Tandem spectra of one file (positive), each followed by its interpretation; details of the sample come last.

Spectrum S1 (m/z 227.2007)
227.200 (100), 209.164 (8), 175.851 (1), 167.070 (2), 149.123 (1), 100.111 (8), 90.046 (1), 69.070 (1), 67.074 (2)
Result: By mass alone: 69.070 C5H9+. tR 0.4 min.

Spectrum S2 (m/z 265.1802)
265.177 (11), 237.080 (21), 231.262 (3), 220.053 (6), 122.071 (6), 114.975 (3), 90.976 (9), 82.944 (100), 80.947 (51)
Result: Composition C16H25O3+; not identified further. A better scan would help confirm this. tR 0.6 min.

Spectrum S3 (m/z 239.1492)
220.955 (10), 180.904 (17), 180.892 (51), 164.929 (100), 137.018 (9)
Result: Best ion formula, uncertain: C10H23O6+. A better scan would help confirm this. Much of the strong signal is not assigned to this ion. tR 0.6 min.

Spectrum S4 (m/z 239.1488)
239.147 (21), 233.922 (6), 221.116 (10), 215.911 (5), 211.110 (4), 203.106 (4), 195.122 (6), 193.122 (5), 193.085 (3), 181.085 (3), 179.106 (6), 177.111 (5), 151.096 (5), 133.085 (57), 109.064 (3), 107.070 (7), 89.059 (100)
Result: [M+H]+ of C10H22O6; best candidate, uncertain: pentaethylene glycol, OCCOCCOCCOCCOCCO. Likely class: Organooxygen compounds. Estimated probability 0.59. tR 0.8 min.
Peaks: 89.059 = C4H9O2+ | 107.070 = C4H11O3+ | 133.085 = C6H13O3+ | 151.096 = C6H15O4+ (C4H8O2 lost) | 177.111 = C8H17O4+ (C2H6O2 lost) | 195.122 = C8H19O5+ (C2H4O lost) | 239.147 = precursor
Candidates for C10H22O6 [M+H]+, with the chance of each: pentaethylene glycol, OCCOCCOCCOCCOCCO 0.59 | something else 0.41

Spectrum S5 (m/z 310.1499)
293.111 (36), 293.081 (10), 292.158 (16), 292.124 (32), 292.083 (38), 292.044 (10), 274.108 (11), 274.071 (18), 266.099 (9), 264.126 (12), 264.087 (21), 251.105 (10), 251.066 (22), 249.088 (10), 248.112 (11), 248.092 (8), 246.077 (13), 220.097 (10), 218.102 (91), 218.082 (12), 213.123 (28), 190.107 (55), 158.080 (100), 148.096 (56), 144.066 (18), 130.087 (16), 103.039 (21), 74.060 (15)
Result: Likely formula C12H23NO8 ([M+H]+, ion C12H24NO8+). A better scan would help confirm this. Estimated probability 0.87. tR 1.0 min.
Peaks: 74.060 = C3H8NO+ | 103.039 = C4H7O3+ | 130.087 = C6H12NO2+ | 144.066 = C6H10NO3+ | 148.096 = C6H14NO3+ | 158.080 = C7H12NO3+ | 190.107 = C8H16NO4+ | 218.102 = C9H16NO5+ (C3H8O3 lost) | 220.097 = C12H14NO3+ (H10O5 lost) | 248.112 = C10H18NO6+ (C2H6O2 lost)

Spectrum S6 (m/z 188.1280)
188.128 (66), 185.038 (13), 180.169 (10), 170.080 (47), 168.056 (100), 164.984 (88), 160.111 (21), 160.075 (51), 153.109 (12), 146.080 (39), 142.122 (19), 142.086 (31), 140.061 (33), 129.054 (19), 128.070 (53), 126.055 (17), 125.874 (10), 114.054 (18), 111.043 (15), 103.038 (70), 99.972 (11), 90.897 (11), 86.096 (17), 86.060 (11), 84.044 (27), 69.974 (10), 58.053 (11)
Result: Best ion formula, uncertain: C9H18NO3+. tR 1.1 min.

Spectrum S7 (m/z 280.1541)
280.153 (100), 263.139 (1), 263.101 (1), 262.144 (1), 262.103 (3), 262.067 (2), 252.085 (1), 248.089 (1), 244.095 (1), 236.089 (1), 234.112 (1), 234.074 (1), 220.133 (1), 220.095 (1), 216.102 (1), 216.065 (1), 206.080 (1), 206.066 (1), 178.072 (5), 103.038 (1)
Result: Best ion formula, uncertain: C15H22NO4+. A better scan would help confirm this. tR 1.1 min.

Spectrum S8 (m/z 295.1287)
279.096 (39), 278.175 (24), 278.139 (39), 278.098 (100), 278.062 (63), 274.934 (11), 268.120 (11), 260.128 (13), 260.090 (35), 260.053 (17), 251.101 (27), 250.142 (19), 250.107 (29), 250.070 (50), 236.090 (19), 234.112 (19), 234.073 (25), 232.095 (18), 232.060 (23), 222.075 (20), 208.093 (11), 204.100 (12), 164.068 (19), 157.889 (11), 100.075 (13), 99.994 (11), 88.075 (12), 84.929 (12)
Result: Best ion formula, uncertain: C14H19N2O5+. tR 1.1 min.

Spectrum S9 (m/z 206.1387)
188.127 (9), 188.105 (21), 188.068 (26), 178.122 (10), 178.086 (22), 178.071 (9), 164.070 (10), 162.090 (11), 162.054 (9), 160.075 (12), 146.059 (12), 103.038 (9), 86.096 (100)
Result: Likely formula C9H19NO4 ([M+H]+, ion C9H20NO4+). tR 1.2 min.

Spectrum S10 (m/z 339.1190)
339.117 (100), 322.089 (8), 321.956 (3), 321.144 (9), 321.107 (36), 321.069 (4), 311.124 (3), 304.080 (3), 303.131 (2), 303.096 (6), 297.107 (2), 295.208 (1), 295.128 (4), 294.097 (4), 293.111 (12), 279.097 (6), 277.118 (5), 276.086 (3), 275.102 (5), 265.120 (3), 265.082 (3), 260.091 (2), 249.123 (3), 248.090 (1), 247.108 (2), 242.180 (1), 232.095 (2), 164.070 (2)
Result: Likely formula C15H18N2O7 ([M+H]+, ion C15H19N2O7+). Estimated probability 0.85. tR 1.2 min.
Peaks: 164.070 = C9H10NO2+ | 247.108 = C13H15N2O3+ (C2H4O4 lost) | 249.123 = C13H17N2O3+ (C2H2O4 lost) | 260.091 = C14H14NO4+ (CH5NO3 lost) | 275.102 = C14H15N2O4+ (CH2O2 + H2O lost) | 276.086 = C14H14NO5+ (CH5NO2 lost) | 277.118 = C14H17N2O4+ (CH2O3 lost) | 293.111 = C14H17N2O5+ (CH2O2 lost) | 294.097 = C14H16NO6+ (CH3NO lost) | 295.128 = C14H19N2O5+ (CO2 lost) | 297.107 = C13H17N2O6+ (C2H2O lost) | 303.096 = C15H15N2O5+ (2 H2O lost) | 304.080 = C15H14NO6+ (H2O + NH3 lost) | 321.107 = C15H17N2O6+ (H2O lost) | 339.117 = precursor

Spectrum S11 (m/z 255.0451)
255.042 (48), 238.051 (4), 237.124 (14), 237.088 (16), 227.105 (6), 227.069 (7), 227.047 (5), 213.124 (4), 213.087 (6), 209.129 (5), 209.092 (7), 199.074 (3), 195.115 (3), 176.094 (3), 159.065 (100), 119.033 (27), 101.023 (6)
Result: By mass alone: 159.065 C7H11O4+, 119.033 C4H7O4+, 101.023 C4H5O3+. tR 1.3 min.

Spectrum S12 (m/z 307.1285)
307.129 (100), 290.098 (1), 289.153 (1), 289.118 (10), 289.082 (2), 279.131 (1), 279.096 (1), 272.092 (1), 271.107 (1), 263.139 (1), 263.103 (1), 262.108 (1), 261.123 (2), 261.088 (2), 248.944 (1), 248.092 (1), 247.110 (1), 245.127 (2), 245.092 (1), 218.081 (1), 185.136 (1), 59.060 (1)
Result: Composition C15H19N2O5+; not identified further. tR 1.3 min.

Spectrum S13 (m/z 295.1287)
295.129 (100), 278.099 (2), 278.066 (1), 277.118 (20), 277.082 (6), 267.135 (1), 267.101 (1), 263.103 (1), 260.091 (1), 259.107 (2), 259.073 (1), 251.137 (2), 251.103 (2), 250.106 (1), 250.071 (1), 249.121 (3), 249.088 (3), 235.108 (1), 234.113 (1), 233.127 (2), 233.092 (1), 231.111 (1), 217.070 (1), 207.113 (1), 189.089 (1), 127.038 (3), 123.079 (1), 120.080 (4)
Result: Composition C14H19N2O5+; not identified further. tR 1.4 min.

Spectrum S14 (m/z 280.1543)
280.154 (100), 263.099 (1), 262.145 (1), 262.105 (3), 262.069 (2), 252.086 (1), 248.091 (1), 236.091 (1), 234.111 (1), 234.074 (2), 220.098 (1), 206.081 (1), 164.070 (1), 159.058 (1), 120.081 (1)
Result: Composition C15H22NO4+; not identified further. This ion alone may not settle the call. tR 1.4 min.

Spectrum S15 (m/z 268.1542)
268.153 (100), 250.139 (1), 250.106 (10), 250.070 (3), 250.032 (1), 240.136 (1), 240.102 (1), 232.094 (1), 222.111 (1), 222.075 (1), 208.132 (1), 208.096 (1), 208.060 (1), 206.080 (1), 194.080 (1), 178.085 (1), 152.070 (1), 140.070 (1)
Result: Best ion formula, uncertain: C14H22NO4+. This ion alone may not settle the call. tR 1.4 min.

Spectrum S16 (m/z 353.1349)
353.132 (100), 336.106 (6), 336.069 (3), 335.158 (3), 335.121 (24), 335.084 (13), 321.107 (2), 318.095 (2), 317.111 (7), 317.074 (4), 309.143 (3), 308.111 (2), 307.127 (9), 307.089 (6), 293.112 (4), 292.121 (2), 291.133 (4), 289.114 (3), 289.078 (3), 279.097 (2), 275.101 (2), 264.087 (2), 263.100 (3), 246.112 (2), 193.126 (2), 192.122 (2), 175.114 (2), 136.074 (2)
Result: Best ion formula, uncertain: C16H21N2O7+. A better scan would help confirm this. tR 1.4 min.

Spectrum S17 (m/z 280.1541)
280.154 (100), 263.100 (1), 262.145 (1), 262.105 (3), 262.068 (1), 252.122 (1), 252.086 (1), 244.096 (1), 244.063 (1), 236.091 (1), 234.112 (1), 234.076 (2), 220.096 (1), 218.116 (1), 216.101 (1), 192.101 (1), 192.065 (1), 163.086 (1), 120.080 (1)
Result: Composition C15H22NO4+; not identified further. This ion alone may not settle the call. tR 1.4 min.

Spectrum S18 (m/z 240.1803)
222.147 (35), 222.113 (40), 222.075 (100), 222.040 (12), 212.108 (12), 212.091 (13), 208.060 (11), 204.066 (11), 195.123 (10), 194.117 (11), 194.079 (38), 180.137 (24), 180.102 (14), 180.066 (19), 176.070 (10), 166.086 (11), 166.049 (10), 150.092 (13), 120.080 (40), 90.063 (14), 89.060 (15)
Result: Composition C10H26NO5+; not identified further. A better scan would help confirm this. tR 1.4 min.

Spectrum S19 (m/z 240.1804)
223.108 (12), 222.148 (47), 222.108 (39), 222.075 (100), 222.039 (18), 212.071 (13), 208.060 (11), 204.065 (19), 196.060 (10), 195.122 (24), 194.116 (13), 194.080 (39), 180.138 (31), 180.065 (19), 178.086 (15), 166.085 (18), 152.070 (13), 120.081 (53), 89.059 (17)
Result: Composition C10H26NO5+; not identified further. A better scan would help confirm this. tR 1.4 min.

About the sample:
Source given for the study: environmental samples
Mass spectrometer: LTQ Orbitrap Elite
Sample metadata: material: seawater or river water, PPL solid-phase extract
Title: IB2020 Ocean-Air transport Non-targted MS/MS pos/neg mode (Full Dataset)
